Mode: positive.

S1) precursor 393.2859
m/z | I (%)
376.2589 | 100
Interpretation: [M+NH4]+ of C21H33N3O3; best candidate, uncertain: CC(C)(C)C(=O)Nc1cc(NC(=O)C(C)(C)C)cc(NC(=O)C(C)(C)C)c1. Retention time: 117 s.
Fragment ions: 376.2589: C21H34N3O3+ loss of NH3
Chance of each structure for C21H33N3O3 [M+NH4]+: 64% CC(C)(C)C(=O)Nc1cc(NC(=O)C(C)(C)C)cc(NC(=O)C(C)(C)C)c1; 5% N-[3,5-bis(2-methylbutanoylamino)phenyl]-2-methylbutanamide, CCC(C)C(=O)Nc1cc(NC(=O)C(C)CC)cc(NC(=O)C(C)CC)c1; 31% not listed

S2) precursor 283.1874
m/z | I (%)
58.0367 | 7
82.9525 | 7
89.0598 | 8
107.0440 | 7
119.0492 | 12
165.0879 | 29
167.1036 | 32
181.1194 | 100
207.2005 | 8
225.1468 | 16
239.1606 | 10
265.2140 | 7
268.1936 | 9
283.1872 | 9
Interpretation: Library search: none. Candidate ion formulas, none certain: C14H28NaO4+ 0.15. Small ions: 89.0598 C4H9O2+. Retention time: 119 s.

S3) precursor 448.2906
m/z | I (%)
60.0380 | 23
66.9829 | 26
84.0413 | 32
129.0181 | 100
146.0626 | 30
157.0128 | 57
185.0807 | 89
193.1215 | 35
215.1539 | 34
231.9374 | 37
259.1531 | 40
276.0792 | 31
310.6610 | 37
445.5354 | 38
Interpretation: Tentative composition C22H42NO8+. Retention time: 128 s.
Fragment ions: 259.1531: C13H23O5+; 193.1215: C12H17O2+; 185.0807: C9H13O4+; 157.0128: C6H5O5+; 129.0181: C5H5O4+

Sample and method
Species: Homo sapiens
MS platform: Thermo Q Exactive Orbitrap
Material: lung cancer cells
Genotype: wild type
Strain: A549
Time: 24 hours
Method: reversed phase C30, positive mode
This injection: treatment: 10pc FBS and [U-13C6] glucose
Dataset: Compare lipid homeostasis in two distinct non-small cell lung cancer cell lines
